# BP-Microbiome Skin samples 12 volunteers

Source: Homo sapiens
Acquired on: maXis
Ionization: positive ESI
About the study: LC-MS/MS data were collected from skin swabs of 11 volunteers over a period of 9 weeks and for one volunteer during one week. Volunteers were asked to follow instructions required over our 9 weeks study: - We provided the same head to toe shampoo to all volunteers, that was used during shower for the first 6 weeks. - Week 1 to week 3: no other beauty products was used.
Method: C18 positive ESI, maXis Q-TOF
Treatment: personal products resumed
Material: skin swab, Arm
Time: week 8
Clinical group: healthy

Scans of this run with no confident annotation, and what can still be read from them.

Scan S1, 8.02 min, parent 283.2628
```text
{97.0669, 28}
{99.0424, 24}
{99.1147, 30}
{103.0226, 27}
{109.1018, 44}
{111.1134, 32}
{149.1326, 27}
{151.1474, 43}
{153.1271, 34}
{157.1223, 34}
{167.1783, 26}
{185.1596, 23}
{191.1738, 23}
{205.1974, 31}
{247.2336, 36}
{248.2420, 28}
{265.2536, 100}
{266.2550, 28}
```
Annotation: Composition C18H35O2+; not identified further. Some main peaks are unassigned, so the spectrum may be mixed.

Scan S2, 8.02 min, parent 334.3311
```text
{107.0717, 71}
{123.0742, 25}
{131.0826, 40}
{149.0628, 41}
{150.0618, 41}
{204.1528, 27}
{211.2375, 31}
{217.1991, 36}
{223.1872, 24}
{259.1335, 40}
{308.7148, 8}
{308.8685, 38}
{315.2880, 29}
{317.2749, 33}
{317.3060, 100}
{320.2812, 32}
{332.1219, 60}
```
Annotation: Ion formula probably C19H44NO3+. This scan alone may not settle the call. Some main peaks are unassigned, so the spectrum may be mixed.

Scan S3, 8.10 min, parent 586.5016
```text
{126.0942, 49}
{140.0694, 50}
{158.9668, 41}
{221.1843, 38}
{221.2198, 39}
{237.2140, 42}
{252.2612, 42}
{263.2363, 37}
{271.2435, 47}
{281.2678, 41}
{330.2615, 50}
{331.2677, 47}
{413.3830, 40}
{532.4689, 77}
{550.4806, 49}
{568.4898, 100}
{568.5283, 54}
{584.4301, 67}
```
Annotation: Ion formula probably C34H68NO6+. This scan alone may not settle the call. Some main peaks are unassigned, so the spectrum may be mixed.

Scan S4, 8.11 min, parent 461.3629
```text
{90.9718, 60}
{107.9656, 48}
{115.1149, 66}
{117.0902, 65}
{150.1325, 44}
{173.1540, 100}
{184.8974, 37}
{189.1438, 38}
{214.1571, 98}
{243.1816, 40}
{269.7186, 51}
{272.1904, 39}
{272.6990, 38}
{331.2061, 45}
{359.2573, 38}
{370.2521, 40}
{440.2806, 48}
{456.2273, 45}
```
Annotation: Ion formula probably C29H49O4+. Some main peaks are unassigned, so the spectrum may be mixed.

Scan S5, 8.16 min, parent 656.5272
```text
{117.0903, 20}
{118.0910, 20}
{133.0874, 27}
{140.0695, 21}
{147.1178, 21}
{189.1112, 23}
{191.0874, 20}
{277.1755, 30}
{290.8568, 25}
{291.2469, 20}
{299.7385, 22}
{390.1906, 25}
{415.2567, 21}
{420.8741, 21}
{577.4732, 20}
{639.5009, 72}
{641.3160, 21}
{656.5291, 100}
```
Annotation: Ion formula probably C34H74NO10+. This scan alone may not settle the call.

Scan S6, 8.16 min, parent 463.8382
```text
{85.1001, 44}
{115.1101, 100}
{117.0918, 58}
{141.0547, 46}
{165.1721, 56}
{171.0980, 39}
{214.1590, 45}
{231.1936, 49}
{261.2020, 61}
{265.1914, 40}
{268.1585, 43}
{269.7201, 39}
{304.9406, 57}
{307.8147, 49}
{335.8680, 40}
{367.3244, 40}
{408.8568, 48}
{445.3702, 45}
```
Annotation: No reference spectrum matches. No formula scored well. By mass alone: 117.0918 C6H13O2+, 85.1001 C6H13+.

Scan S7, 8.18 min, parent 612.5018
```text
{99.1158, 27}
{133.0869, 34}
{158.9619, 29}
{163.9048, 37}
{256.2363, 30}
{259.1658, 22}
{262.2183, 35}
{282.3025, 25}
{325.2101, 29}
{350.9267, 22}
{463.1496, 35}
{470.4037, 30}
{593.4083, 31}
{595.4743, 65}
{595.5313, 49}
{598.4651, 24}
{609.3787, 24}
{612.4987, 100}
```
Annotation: Ion formula probably C32H70NO9+. This scan alone may not settle the call. Some main peaks are unassigned, so the spectrum may be mixed.

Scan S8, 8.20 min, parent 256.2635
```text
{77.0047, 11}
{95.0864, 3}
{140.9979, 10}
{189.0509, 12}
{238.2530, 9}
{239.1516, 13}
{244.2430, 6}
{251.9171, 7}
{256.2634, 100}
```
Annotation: Ion formula probably C16H34NO+. This scan alone may not settle the call.

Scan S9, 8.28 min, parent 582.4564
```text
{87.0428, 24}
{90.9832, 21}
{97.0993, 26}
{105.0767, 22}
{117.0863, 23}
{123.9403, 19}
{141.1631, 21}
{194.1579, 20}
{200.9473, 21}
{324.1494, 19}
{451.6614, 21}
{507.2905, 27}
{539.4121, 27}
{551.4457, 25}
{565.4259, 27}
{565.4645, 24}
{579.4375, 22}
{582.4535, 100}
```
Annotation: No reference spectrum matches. No formula scored well. Losses from the precursor: NH3 to 565.4259. By mass alone: 141.1631 C10H21+, 87.0428 C4H7O2+.

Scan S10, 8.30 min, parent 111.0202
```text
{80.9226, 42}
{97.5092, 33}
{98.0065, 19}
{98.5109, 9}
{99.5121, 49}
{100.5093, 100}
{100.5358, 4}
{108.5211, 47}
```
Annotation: Ion formula probably C2H8O3P+. This scan alone may not settle the call. Some main peaks are unassigned, so the spectrum may be mixed.

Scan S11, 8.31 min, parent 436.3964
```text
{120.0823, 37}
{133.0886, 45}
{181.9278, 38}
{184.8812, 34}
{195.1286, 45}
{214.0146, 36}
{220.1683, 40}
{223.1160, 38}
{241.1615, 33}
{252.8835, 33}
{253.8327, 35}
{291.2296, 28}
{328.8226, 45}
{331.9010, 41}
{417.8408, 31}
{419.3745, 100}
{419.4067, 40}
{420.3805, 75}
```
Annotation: Ion formula probably C24H54NO5+. This scan alone may not settle the call. Some main peaks are unassigned, so the spectrum may be mixed.

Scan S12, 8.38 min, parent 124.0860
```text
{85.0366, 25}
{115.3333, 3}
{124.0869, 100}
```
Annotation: Composition C6H10N3+; not identified further. This scan alone may not settle the call.

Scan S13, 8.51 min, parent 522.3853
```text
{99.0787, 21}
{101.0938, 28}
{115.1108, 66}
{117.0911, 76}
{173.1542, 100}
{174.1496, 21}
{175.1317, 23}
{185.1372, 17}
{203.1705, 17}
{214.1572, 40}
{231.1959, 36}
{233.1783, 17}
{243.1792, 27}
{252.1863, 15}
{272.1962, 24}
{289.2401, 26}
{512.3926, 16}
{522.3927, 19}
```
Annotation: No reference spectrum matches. No formula scored well.

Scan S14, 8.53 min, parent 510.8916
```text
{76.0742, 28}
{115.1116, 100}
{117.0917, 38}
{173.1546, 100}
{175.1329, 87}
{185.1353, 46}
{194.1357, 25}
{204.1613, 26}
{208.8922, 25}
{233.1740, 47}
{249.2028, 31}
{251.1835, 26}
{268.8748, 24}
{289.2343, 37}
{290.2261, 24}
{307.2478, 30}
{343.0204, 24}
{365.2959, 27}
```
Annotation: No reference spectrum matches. No formula scored well. By mass alone: 173.1546 C10H21O2+, 76.0742 C3H10NO+.

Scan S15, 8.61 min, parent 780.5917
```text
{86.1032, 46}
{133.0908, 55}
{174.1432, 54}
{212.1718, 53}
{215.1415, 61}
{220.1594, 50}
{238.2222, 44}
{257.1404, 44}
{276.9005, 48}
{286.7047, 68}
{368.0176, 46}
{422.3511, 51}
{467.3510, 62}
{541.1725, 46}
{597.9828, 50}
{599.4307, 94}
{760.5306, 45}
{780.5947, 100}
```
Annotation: Tentatively the lipid PE 40:3 (C45H84NO8P, [M+H-H2O]+).

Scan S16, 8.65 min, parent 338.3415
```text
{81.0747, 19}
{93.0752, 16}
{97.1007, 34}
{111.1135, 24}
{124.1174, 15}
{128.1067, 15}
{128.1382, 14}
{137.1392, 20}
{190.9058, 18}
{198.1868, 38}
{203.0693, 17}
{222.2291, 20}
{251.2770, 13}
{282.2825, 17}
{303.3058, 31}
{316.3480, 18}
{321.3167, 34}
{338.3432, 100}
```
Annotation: Fragments: 321.3167 C22H41O+, 198.1868 C12H24NO+, 97.1007 C7H13+. Likely formula C22H43NO ([M+H]+, ion C22H44NO+).

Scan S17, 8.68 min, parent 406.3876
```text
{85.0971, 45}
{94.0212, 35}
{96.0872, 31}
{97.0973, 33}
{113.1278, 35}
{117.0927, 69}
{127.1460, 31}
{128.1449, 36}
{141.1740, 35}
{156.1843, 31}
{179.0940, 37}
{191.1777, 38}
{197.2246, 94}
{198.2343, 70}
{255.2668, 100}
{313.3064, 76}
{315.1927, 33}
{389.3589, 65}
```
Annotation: Composition C23H52NO4+; not identified further. This scan alone may not settle the call. Some main peaks are unassigned, so the spectrum may be mixed.

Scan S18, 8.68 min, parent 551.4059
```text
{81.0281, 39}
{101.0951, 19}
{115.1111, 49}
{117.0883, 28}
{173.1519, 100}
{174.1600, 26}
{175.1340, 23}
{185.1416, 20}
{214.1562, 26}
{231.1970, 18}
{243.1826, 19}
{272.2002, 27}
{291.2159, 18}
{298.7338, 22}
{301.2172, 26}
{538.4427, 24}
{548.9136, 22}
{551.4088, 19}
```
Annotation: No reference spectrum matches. Candidate ion formulas, none certain: C31H55N2O6+, score 0.16. By mass alone: 174.1600 C8H20N3O+.

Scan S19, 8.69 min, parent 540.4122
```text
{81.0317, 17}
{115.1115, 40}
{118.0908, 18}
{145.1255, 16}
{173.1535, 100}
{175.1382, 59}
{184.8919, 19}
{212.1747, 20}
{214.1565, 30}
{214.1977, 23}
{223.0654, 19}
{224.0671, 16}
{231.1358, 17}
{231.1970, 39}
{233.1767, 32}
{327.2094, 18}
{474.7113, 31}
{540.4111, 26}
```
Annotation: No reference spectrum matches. No formula scored well.

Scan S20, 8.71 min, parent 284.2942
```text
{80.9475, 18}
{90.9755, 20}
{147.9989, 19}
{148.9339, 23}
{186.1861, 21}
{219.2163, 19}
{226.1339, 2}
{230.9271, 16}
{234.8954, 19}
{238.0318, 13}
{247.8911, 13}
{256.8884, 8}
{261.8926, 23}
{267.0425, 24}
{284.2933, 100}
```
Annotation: Ion formula probably C18H38NO+. Some main peaks are unassigned, so the spectrum may be mixed.

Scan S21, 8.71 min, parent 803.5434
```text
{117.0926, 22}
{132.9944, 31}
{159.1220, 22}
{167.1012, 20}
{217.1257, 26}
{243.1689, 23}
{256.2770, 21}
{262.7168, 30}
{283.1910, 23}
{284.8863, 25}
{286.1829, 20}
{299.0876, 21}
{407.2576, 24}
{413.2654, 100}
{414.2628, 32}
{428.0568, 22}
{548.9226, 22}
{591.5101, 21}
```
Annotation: Ion formula probably C48H76NaO8+. Some main peaks are unassigned, so the spectrum may be mixed.

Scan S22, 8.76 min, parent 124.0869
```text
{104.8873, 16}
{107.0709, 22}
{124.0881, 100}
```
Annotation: Ion formula probably C6H10N3+. This scan alone may not settle the call.

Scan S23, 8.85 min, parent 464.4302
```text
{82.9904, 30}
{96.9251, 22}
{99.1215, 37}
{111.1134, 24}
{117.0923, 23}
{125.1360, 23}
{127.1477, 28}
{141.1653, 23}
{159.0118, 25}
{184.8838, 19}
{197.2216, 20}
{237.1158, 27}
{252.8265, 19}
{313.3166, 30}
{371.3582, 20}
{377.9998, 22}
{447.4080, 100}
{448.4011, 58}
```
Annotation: Ion formula probably C26H58NO5+. This scan alone may not settle the call. Some main peaks are unassigned, so the spectrum may be mixed.

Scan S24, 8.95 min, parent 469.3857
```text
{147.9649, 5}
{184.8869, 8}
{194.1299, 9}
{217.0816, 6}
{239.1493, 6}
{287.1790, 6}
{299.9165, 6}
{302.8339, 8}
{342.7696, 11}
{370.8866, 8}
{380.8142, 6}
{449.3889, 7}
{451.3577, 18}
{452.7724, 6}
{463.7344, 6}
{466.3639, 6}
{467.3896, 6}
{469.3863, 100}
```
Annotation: Ion formula probably C26H54NaO5+. Another ion of the same compound would help confirm this.

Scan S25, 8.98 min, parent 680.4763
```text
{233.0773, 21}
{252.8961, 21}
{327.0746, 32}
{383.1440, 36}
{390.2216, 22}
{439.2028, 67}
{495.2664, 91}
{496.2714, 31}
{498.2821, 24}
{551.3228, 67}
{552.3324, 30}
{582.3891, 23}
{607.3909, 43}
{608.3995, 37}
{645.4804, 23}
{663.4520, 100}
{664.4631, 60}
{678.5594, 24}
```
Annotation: Ion formula probably C42H67NO4P+. This scan alone may not settle the call. Confidence 0.84.
